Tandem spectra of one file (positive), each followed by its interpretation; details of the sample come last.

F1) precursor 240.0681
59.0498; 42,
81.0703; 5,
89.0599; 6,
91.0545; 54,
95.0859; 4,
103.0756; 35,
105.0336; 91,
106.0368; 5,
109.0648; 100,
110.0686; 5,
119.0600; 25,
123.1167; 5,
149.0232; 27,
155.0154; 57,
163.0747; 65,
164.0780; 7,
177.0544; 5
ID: Best ion formula, uncertain: C11H14NO3S+. Likely class: Benzene and substituted derivatives. Elutes at 490 s.
Fragment ions: 177.0544 C10H9O3+ (CH5NS lost); 163.0747 C10H11O2+ (CH3NOS lost); 155.0154 C7H7O2S+ (C4H7NO lost); 149.0232 C8H5O3+ (C3H9NS lost); 109.0648 C7H9O+ (C4H5NO2S lost); 105.0336 C7H5O+ (C4H9NO2S lost); 103.0756 C5H11O2+ (C6H3NOS lost); 95.0859 C7H11+ (C4H3NO3S lost); 91.0545 C7H7+ (C4H7NO3S lost); 81.0703 C6H9+ (C5H5NO3S lost); 59.0498 C3H7O+ (C8H7NO2S lost)

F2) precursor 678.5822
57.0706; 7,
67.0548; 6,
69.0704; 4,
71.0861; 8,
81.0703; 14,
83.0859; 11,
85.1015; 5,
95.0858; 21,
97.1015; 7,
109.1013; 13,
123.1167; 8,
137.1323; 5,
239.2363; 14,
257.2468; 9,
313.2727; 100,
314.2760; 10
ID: Best ion formula, uncertain: C38H80NO8+. This ion alone may not settle the call. Elutes at 677 s.
Fragment ions: 313.2727 C19H37O3+; 257.2468 C16H33O2+; 239.2363 C16H31O+; 137.1323 C10H17+; 123.1167 C9H15+; 109.1013 C8H13+; 97.1015 C7H13+; 95.0858 C7H11+; 85.1015 C6H13+; 83.0859 C6H11+; 81.0703 C6H9+; 71.0861 C5H11+; 69.0704 C5H9+; 67.0548 C5H7+; 57.0706 C4H9+

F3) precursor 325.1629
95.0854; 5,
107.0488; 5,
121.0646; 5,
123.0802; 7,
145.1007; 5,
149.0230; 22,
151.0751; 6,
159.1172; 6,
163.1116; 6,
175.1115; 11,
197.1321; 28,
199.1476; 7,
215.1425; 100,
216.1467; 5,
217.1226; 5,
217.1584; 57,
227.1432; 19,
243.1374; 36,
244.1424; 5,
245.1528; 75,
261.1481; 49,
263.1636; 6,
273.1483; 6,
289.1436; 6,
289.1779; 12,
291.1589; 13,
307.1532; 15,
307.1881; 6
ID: C17H25O6+; most likely C17H24O6 as [M+H]+. No structure assigned. Elutes at 490 s.
Ranked candidates for C17H24O6 [M+H]+: O=C(O)C(CC1CCC2OC2C1)(CC1CCC2OC2C1)C(=O)O, p=0.07; CC(CC1(C(=O)O)CCC2OC2C1)C1(C(=O)O)CCC2OC2C1, p=0.06; CC1(C(=O)O)CCCC2(C)C3CC(=O)OC3(CC(=O)O)CCC12, p=0.05; CC12C(=O)OC3CC4C(O)C(O)CCC4C4(CCC1(O)OC4)C32 (in silico), p=0.04; CC1CCC2C(CCC=O)C(=O)OC3OC4(C)CCC1C32OO4 (in silico), p=0.03; other, p=0.75
Fragment ions: 307.1532 C17H23O5+ (H2O lost); 289.1436 C17H21O4+ (2 H2O lost); 263.1636 C16H23O3+ (CH2O3 lost); 261.1481 C16H21O3+ (CH2O2 + H2O lost); 245.1528 C16H21O2+ (CH4O4 lost); 243.1374 C16H19O2+ (CH6O4 lost); 227.1432 C16H19O+ (CH6O5 lost); 217.1584 C15H21O+ (C2H4O5 lost); 217.1226 C14H17O2+ (C3H8O4 lost); 215.1425 C15H19O+ (C2H6O5 lost); 199.1476 C15H19+ (C2H6O6 lost); 197.1321 C15H17+ (C2H8O6 lost); 175.1115 C12H15O+ (C5H10O5 lost); 163.1116 C11H15O+ (C6H10O5 lost); 159.1172 C12H15+ (C5H10O6 lost); 151.0751 C9H11O2+ (C8H14O4 lost); 149.0230 C8H5O3+ (C9H20O3 lost); 145.1007 C11H13+ (C6H12O6 lost); 123.0802 C8H11O+; 121.0646 C8H9O+; 107.0488 C7H7O+; 95.0854 C7H11+

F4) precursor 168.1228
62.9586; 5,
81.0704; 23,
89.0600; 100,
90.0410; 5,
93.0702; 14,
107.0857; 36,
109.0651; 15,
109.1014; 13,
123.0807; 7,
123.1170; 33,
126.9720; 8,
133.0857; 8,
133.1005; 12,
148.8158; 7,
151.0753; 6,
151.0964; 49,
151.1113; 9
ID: Best ion formula, uncertain: C6H18NO4+. Elutes at 580 s.
Ranked candidates for C6H14O4 [M+NH4]+: Triethylene glycol, OCCOCCOCCO, p=0.30; other, p=0.70
Fragment ions: 151.0964 C6H15O4+ (NH3 lost); 133.0857 C6H13O3+ (H2O + NH3 lost); 89.0600 C4H9O2+ (C2H9NO2 lost)

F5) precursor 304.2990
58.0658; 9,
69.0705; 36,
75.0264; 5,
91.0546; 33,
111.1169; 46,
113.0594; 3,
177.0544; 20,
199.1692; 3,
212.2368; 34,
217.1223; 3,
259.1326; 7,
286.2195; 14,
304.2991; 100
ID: Likely Benzododecinium, CCCCCCCCCCCC[N+](C)(C)Cc1ccccc1 or a close isomer (C21H38N, [M]+). Elutes at 495 s.
Ranked candidates for C21H38N [M]+: Benzododecinium, CCCCCCCCCCCC[N+](C)(C)Cc1ccccc1, p=0.89; other, p=0.11
Fragment ions: 304.2991 C21H38N+ (precursor); 212.2368 C14H30N+ (C7H8 lost); 111.1169 C8H15+ (C13H23N lost); 91.0546 C7H7+; 69.0705 C5H9+; 58.0658 C3H8N+

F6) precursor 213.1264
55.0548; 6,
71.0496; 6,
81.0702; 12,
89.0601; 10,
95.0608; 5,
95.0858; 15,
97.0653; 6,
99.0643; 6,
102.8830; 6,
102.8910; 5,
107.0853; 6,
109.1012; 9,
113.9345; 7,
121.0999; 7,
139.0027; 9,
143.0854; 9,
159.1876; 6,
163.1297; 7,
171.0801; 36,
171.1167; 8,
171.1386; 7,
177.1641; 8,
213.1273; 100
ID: Best ion formula, uncertain: C15H17O+. Elutes at 578 s.
Fragment ions: 213.1273 C15H17O+ (precursor); 171.1167 C13H15+ (C2H2O lost); 171.0801 C12H11O+ (C3H6 lost); 143.0854 C11H11+ (C4H6O lost); 109.1012 C8H13+ (C7H4O lost); 107.0853 C8H11+ (C7H6O lost); 97.0653 C6H9O+ (C9H8 lost); 95.0858 C7H11+ (C8H6O lost); 81.0702 C6H9+ (C9H8O lost); 71.0496 C4H7O+ (C11H10 lost); 55.0548 C4H7+ (C11H10O lost)

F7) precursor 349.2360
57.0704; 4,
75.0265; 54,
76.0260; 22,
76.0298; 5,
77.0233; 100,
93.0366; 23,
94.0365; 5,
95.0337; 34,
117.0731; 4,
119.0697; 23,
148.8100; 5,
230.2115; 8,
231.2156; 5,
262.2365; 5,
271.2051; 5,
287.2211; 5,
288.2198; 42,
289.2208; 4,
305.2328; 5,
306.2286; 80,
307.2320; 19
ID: Best ion formula, uncertain: C21H33O4+. This ion alone may not settle the call. Much of the strong signal is not assigned to this ion. Elutes at 587 s.

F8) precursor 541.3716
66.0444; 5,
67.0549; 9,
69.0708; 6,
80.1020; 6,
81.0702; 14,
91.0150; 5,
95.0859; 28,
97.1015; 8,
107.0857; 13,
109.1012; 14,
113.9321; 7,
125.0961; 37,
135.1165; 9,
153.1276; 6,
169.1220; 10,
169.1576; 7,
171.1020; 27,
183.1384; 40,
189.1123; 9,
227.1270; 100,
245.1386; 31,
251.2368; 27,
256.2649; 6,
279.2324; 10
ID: Best ion formula, uncertain: C30H53O8+. Elutes at 624 s.
Fragment ions: 279.2324 C18H31O2+; 251.2368 C17H31O+; 245.1386 C12H21O5+; 227.1270 C12H19O4+; 189.1123 C9H17O4+; 183.1384 C11H19O2+; 171.1020 C9H15O3+; 169.1576 C11H21O+; 169.1220 C10H17O2+; 153.1276 C10H17O+; 135.1165 C10H15+; 125.0961 C8H13O+; 109.1012 C8H13+; 107.0857 C8H11+; 97.1015 C7H13+; 95.0859 C7H11+; 81.0702 C6H9+; 69.0708 C5H9+; 67.0549 C5H7+

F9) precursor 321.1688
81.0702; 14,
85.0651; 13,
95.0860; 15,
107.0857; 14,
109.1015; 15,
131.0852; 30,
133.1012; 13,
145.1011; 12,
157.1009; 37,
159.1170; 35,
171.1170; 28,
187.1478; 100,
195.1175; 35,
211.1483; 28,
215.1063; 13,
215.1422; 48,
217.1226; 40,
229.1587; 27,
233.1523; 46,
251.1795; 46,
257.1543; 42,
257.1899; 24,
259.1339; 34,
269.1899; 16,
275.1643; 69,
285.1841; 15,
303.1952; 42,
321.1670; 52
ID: Mass differences fit CH2O2 to 275.1643, CH2O2 + H2O to 257.1543, C6H10O5 to 159.1170. Candidate ion formulas, none certain: C18H25O5+, score 0.89. The first would be C18H24O5 as [M+H]+. If C18H25O5+: fragment formulas: 275.1643 C17H23O3+, 259.1339 C16H19O3+, 257.1543 C17H21O2+, 233.1523 C15H21O2+, 229.1587 C16H21O+, 217.1226 C14H17O2+, 215.1422 C15H19O+, 215.1063 C14H15O2+, 211.1483 C16H19+, 195.1175 C15H15+, 187.1478 C14H19+, 171.1170 C13H15+, 159.1170 C12H15+, 157.1009 C12H13+, 145.1011 C11H13+, 133.1012 C10H13+, 131.0852 C10H11+, 109.1015 C8H13+, 107.0857 C8H11+, 95.0860 C7H11+, 85.0651 C5H9O+, 81.0702 C6H9+. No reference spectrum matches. Elutes at 500 s.

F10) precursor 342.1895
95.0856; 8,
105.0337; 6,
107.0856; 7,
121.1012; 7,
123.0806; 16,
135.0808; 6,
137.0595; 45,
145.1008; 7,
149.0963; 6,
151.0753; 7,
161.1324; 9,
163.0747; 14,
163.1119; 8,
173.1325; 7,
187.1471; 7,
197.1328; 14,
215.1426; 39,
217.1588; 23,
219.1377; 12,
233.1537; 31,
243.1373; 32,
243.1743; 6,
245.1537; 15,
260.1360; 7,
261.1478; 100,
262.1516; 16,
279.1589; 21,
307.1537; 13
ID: Best ion formula, uncertain: C17H28NO6+. Elutes at 490 s.
Fragment ions: 307.1537 C17H23O5+ (H2O + NH3 lost); 279.1589 C16H23O4+ (CH5NO2 lost); 261.1478 C16H21O3+ (CH7NO3 lost); 245.1537 C16H21O2+ (CH7NO4 lost); 243.1373 C16H19O2+ (CH9NO4 lost); 233.1537 C15H21O2+ (C2H7NO4 lost); 219.1377 C14H19O2+ (C3H9NO4 lost); 217.1588 C15H21O+ (C2H7NO5 lost); 215.1426 C15H19O+ (C2H9NO5 lost); 197.1328 C15H17+ (C2H11NO6 lost); 187.1471 C14H19+ (C3H9NO6 lost); 173.1325 C13H17+ (C4H11NO6 lost); 163.1119 C11H15O+ (C6H13NO5 lost); 163.0747 C10H11O2+ (C7H17NO4 lost); 161.1324 C12H17+ (C5H11NO6 lost); 151.0753 C9H11O2+ (C8H17NO4 lost); 149.0963 C10H13O+ (C7H15NO5 lost); 145.1008 C11H13+ (C6H15NO6 lost); 137.0595 C8H9O2+; 135.0808 C9H11O+; 123.0806 C8H11O+; 121.1012 C9H13+; 107.0856 C8H11+; 105.0337 C7H5O+; 95.0856 C7H11+

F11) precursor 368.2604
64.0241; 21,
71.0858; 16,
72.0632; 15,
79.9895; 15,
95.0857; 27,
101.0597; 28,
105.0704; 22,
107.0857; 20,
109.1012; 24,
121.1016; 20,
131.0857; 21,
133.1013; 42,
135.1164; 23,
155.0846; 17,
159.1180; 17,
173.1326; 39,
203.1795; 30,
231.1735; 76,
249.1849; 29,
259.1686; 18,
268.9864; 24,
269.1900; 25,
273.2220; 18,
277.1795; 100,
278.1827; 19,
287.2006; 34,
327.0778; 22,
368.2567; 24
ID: Small ions: 173.1326 C13H17+, 155.0846 C12H11+, 135.1164 C10H15+, 133.1013 C10H13+, 131.0857 C10H11+, 121.1016 C9H13+, 109.1012 C8H13+, 107.0857 C8H11+, 105.0704 C8H9+, 95.0857 C7H11+, 71.0858 C5H11+. No formula scored well. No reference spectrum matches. Elutes at 558 s.

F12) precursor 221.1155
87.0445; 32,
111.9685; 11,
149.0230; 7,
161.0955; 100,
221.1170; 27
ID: Ion formula C13H17O3+; adduct and structure open. A better scan would help confirm this. Elutes at 591 s.
Fragment ions: 221.1170 C13H17O3+ (precursor); 161.0955 C11H13O+ (C2H4O2 lost); 149.0230 C8H5O3+ (C5H12 lost); 87.0445 C4H7O2+ (C9H10O lost)

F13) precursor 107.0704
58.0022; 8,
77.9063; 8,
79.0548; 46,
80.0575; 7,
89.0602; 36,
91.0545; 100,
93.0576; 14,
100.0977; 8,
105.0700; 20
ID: Ion formula C4H11O3+; adduct and structure open. Much of the strong signal is not assigned to this ion. Elutes at 524 s.

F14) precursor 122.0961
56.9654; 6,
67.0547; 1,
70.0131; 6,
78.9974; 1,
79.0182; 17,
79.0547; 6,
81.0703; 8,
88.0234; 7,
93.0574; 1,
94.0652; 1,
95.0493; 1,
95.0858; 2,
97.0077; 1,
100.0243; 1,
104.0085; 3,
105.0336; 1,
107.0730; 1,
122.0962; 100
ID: Ion formula C8H12N+; adduct and structure open. A better scan would help confirm this. Elutes at 900 s.

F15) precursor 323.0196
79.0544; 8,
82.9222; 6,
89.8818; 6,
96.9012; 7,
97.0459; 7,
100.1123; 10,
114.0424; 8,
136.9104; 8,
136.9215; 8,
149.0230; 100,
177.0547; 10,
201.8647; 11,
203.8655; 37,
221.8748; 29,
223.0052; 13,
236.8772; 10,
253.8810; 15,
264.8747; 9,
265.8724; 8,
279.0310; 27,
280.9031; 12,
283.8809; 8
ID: Mass differences fit CO2 to 279.0310. Small ions: 100.1123 C6H14N+, 79.0544 C6H7+. No formula scored well. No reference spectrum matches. Elutes at 865 s.

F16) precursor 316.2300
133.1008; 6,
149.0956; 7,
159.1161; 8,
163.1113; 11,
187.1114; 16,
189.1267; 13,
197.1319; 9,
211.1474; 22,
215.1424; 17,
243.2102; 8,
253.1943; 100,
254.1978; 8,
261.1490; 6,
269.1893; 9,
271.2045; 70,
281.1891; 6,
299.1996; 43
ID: No formula scored well. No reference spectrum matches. Elutes at 568 s.

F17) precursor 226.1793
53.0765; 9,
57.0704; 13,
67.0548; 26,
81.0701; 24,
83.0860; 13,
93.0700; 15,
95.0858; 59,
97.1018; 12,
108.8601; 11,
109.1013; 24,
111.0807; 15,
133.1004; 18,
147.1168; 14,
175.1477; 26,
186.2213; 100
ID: Ion formula C13H24NO2+; adduct and structure open. Elutes at 704 s.
Fragment ions: 147.1168 C11H15+ (C2H9NO2 lost); 133.1004 C10H13+ (C3H11NO2 lost); 111.0807 C7H11O+ (C6H13NO lost); 109.1013 C8H13+ (C5H11NO2 lost); 97.1018 C7H13+ (C6H11NO2 lost); 95.0858 C7H11+ (C6H13NO2 lost); 93.0700 C7H9+ (C6H15NO2 lost); 83.0860 C6H11+ (C7H13NO2 lost); 81.0701 C6H9+ (C7H15NO2 lost); 67.0548 C5H7+ (C8H17NO2 lost); 57.0704 C4H9+ (C9H15NO2 lost)

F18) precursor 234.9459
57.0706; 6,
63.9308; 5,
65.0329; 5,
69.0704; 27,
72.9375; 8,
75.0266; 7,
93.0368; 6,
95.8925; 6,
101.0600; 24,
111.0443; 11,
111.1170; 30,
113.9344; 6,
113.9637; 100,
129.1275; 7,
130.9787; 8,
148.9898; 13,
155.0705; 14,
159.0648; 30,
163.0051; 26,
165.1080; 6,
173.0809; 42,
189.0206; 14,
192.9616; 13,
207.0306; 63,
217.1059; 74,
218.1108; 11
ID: No formula scored well. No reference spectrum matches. Elutes at 419 s.

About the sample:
Listed for the study as a whole: Bacteria, Fungi
Mass spectrometer: Q Exactive Plus
Study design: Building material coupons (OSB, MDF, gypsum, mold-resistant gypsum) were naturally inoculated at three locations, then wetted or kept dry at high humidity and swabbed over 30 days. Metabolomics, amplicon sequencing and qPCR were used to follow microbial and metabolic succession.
Material: building material coupon swab
Setting: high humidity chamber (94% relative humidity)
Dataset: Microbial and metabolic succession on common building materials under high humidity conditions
